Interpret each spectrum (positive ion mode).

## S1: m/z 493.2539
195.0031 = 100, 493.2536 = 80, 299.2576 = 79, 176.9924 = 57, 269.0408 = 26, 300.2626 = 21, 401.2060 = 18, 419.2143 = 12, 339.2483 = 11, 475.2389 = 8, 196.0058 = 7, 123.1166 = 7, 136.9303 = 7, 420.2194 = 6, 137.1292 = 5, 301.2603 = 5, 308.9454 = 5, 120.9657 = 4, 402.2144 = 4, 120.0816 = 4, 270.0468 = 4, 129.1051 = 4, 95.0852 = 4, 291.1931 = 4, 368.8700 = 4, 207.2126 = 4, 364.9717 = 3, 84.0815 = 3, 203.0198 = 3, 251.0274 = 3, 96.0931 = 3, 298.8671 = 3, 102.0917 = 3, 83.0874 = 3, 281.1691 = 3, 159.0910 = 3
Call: Likely the lipid LPG 15:0 (C21H43O9P, [M+Na]+). (p = 0.89). RT = 6.3 min

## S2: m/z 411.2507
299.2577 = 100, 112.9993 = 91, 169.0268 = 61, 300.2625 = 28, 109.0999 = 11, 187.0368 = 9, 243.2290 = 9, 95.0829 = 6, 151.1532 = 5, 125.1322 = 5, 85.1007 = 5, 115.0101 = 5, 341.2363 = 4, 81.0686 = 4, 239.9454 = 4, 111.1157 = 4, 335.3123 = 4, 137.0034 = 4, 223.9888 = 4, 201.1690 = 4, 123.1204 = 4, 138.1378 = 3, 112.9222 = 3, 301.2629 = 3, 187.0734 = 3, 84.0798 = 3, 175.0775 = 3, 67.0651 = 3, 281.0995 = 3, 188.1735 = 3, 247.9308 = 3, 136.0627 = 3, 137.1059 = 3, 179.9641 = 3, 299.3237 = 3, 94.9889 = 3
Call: Ion C19H40O7P+, likely [M+H]+ of C19H39O7P; structure open. Class: Glycerophospholipids. (p = 0.85). RT = 6.7 min.
Chance of each structure for C19H39O7P [M+H]+: CCCCCCCCCCCCCCC(=O)OCC(O)COP(=O)(O)OC (in silico) 0.12; CCC(C)CCCCCCCCCCC(=O)OCC(O)COP(=O)(O)OC (in silico) 0.03; something else 0.85

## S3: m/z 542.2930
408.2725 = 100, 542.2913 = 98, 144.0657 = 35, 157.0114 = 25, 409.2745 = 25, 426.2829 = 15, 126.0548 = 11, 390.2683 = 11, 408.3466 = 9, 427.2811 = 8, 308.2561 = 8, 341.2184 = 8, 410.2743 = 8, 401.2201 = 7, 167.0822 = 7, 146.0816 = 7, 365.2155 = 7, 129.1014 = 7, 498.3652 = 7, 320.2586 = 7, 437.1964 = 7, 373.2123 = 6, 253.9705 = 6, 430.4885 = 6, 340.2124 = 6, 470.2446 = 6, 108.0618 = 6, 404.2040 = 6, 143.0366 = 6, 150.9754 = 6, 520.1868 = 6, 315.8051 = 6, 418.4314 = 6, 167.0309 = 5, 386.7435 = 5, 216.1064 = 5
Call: Ion C25H45NNaO10+, likely [M+Na]+ of C25H45NO10; structure open. Another ion of the same compound would help confirm this. (p = 0.82). RT = 5.9 min

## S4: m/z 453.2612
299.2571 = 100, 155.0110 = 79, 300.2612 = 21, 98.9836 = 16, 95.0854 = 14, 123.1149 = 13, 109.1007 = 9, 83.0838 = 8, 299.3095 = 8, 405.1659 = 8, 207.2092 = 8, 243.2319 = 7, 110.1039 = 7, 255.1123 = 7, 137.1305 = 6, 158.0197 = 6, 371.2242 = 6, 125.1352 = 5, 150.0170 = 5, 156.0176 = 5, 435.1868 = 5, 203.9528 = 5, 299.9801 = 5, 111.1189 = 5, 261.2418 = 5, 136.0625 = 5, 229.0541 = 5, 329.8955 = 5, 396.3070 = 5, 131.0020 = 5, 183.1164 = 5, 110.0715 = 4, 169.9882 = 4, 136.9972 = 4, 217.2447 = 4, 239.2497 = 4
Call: Ion C21H42O8P+, likely [M+H]+ of C21H41O8P; structure open. This scan alone may not settle the call. (p = 0.74). RT = 6.2 min

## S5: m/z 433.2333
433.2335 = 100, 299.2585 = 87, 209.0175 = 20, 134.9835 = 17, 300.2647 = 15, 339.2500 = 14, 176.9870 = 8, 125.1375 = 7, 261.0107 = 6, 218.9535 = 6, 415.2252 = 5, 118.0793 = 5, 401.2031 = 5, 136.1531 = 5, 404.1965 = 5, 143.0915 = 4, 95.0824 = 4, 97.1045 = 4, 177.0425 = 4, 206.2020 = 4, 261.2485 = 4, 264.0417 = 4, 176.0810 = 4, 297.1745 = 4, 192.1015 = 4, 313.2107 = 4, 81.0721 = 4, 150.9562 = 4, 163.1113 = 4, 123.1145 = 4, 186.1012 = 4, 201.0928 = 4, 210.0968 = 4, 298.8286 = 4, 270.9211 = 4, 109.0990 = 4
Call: Ion C19H39NaO7P+, likely [M+Na]+ of C19H39O7P; structure open. Class: Glycerophospholipids. Another ion of the same compound would help confirm this. (p = 0.86). RT = 6.7 min

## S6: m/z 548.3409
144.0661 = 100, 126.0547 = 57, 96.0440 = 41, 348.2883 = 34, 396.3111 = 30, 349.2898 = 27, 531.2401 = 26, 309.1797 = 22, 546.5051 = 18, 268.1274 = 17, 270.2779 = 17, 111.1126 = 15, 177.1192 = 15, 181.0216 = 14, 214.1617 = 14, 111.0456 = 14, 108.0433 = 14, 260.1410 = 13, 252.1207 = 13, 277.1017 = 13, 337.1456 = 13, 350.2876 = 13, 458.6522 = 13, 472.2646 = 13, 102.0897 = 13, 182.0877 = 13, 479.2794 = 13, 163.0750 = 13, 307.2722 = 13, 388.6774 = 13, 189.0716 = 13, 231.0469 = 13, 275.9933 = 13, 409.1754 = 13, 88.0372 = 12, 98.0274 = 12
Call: Tentative composition C27H50NO10+. This scan alone may not settle the call. (p = 0.88). RT = 6.6 min

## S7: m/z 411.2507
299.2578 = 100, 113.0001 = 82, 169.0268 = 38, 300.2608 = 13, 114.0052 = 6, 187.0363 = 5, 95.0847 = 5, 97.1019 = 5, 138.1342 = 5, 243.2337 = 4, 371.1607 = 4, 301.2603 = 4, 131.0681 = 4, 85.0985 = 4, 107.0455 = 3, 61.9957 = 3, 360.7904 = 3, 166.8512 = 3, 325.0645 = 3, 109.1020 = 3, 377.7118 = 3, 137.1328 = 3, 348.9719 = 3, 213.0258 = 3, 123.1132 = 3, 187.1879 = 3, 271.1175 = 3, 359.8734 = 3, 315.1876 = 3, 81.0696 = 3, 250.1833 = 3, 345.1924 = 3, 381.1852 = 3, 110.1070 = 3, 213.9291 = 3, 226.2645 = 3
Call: Ion C19H40O7P+, likely [M+H]+ of C19H39O7P; structure open. Class: Glycerophospholipids. (p = 0.85). RT = 6.7 min.
Chance of each structure for C19H39O7P [M+H]+: CCCCCCCCCCCCCCC(=O)OCC(O)COP(=O)(O)OC (in silico) 0.12; CCC(C)CCCCCCCCCCC(=O)OCC(O)COP(=O)(O)OC (in silico) 0.03; something else 0.85

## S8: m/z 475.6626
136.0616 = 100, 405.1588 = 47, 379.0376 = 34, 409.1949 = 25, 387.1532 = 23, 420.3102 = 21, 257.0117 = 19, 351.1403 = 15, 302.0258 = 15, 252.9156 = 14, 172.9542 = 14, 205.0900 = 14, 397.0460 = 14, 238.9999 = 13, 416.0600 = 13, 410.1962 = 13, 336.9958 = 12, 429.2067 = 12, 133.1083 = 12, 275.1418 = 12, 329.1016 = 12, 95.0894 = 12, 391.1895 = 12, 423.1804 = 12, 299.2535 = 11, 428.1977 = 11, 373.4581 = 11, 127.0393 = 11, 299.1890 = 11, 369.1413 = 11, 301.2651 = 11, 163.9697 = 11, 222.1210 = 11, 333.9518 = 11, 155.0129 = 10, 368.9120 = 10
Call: Small ions: 127.0393 C6H7O3+. No formula scored well. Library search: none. RT = 6.4 min

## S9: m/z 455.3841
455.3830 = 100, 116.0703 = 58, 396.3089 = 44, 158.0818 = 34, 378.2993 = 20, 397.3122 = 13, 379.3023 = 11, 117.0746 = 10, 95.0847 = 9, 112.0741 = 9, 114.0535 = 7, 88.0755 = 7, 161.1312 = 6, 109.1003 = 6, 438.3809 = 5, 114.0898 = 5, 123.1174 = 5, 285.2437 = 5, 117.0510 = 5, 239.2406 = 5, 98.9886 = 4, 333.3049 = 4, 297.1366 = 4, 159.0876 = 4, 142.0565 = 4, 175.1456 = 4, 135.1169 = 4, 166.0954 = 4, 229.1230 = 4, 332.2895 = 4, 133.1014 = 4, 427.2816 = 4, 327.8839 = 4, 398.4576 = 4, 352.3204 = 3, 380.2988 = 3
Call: Mass differences fit C3H9N to 396.3089. Tentative composition C26H51N2O4+. This scan alone may not settle the call. (p = 0.71). RT = 6.0 min

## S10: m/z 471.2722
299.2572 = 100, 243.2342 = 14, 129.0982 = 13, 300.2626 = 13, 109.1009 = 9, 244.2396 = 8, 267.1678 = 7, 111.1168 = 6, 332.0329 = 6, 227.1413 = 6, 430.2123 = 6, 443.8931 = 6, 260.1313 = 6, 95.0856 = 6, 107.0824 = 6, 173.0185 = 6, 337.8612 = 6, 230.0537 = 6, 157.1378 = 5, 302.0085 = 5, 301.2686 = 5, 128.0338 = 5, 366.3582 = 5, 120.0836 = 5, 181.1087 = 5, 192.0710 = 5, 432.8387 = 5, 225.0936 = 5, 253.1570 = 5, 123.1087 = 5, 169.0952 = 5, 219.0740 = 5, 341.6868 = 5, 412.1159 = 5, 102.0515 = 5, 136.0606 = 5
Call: Likely the lipid LPG 15:0 (C21H43O9P, [M+H]+). (p = 0.75). RT = 6.2 min

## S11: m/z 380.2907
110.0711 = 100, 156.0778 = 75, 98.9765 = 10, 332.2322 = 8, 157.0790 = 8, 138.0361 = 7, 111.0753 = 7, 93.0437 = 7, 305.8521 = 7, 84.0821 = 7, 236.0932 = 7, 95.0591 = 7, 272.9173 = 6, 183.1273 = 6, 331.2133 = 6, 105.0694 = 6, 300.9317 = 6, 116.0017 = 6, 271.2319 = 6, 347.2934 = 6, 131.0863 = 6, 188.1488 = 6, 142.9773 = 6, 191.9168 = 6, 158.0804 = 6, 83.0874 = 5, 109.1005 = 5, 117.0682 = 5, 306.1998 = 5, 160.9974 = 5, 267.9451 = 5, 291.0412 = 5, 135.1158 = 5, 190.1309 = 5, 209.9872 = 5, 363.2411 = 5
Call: Ion C21H38N3O3+, likely [M+H]+ of C21H37N3O3; structure open. Class: Carboxylic acids and derivatives. (p = 0.80). RT = 5.9 min.
Chance of each structure for C21H37N3O3 [M+H]+: His-C15:0, CCCCCCCCCCCCCCC(=O)NC(Cc1ncc[nH]1)C(=O)O 0.12; something else 0.88

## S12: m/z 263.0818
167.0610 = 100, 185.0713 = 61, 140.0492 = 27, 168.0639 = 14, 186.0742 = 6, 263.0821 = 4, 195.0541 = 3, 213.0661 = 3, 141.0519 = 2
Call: Tentatively furan-2-yl(9H-pyrido[3,4-b]indol-1-yl)methanone, O=C(c1ccco1)c1nccc2c1[nH]c1ccccc12 (C16H10N2O2, [M+H]+). (p = 0.66). RT = 5.9 min.
Chance of each structure for C16H10N2O2 [M+H]+: furan-2-yl(9H-pyrido[3,4-b]indol-1-yl)methanone, O=C(c1ccco1)c1nccc2c1[nH]c1ccccc12 0.66; furan-2-yl(pyrrolo[1,2-a]quinoxalin-4-yl)methanone, O=C(c1ccco1)c1nc2ccccc2n2cccc12 0.03; something else 0.31

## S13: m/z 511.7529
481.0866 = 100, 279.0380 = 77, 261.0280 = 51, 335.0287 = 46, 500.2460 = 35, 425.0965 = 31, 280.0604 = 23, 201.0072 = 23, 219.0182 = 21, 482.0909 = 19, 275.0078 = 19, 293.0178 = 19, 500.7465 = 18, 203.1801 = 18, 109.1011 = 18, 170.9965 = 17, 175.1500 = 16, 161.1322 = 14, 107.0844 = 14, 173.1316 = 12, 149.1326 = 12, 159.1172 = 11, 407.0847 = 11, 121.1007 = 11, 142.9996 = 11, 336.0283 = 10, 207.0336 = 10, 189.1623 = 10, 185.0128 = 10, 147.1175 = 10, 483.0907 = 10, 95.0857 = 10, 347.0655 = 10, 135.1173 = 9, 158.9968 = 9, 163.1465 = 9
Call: Small ions: 173.1316 C13H17+, 161.1322 C12H17+, 159.1172 C12H15+, 149.1326 C11H17+, 109.1011 C8H13+. No formula scored well. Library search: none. RT = 5.3 min

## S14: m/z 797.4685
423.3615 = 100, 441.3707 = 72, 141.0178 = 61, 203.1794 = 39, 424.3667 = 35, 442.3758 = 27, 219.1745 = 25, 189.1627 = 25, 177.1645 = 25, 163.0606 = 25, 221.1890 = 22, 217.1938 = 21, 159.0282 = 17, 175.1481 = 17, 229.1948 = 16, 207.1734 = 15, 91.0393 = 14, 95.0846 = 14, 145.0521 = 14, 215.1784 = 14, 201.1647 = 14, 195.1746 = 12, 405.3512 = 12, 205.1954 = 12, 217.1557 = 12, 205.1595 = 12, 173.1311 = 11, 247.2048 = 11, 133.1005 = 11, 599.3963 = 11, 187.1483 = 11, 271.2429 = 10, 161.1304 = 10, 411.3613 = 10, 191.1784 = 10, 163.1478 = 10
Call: [M+H]+ of C42H68O14; a weak lead is Soyasaponin III, CC1(C)CC(O)C2(C)CCC3(C)C(=CCC4C5(C)CCC(OC6OC(C(=O)O)C(O)C(O)C6OC6OC(CO)C(O)C(O)C6O)C(C)(CO)C5CCC43C)C2C1 or something close to it. Class: Prenol lipids. (p = 0.66). RT = 5.5 min.
Chance of each structure for C42H68O14 [M+H]+: Soyasaponin III, CC1(C)CC(O)C2(C)CCC3(C)C(=CCC4C5(C)CCC(OC6OC(C(=O)O)C(O)C(O)C6OC6OC(CO)C(O)C(O)C6O)C(C)(CO)C5CCC43C)C2C1 0.66; CC1(C)CC2C3=CCC4C5(C)CCC(OC6OC(C(=O)O)C(O)C(O)C6OC6OC(CO)C(O)C(O)C6O)C(C)(CO)C5CCC4(C)C3(C)CCC2(C)CC1O 0.07; something else 0.27

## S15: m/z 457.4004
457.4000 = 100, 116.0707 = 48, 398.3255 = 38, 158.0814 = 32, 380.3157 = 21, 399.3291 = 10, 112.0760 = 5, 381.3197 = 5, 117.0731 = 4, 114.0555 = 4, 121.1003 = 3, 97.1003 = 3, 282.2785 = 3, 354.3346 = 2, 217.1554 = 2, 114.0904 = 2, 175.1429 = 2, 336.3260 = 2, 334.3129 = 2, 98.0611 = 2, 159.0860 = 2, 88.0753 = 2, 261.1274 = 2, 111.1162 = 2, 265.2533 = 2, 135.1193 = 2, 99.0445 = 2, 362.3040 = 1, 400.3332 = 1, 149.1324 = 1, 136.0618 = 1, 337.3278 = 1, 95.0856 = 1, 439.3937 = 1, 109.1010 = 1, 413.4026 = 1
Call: Mass differences fit C3H9N to 398.3255. Small ions: 158.0814 C7H12NO3+, 121.1003 C9H13+, 116.0707 C5H10NO2+, 114.0555 C5H8NO2+, 112.0760 C6H10NO+. Candidate ion formulas, none certain: C26H53N2O4+ 0.78. Top candidate: [M+H]+ of C26H52N2O4. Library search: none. RT = 6.4 min

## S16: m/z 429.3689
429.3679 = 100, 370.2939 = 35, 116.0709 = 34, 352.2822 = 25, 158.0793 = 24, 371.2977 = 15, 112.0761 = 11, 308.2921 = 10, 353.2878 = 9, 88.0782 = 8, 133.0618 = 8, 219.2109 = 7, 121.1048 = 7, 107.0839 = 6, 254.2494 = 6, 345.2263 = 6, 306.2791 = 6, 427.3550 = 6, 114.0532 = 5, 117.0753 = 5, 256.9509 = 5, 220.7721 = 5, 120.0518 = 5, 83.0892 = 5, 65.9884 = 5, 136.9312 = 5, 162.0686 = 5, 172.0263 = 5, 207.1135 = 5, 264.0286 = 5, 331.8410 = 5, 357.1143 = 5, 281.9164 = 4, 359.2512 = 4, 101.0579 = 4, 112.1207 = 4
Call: Mass differences fit C3H9N to 370.2939. Small ions: 116.0709 C5H10NO2+, 112.0761 C6H10NO+. Candidate ion formulas, none certain: C24H49N2O4+ 0.25. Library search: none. RT = 5.9 min

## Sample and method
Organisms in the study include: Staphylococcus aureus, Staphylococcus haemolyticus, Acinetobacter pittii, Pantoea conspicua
Acquired on: maXis
Sample: material: bacterial isolate extract; method: C18 reversed phase, positive mode, maXis Impact; extract: 50% methanol
Dataset: Metabolome vs Metagenome Project
Tags: Bacteria, ISS
Accession: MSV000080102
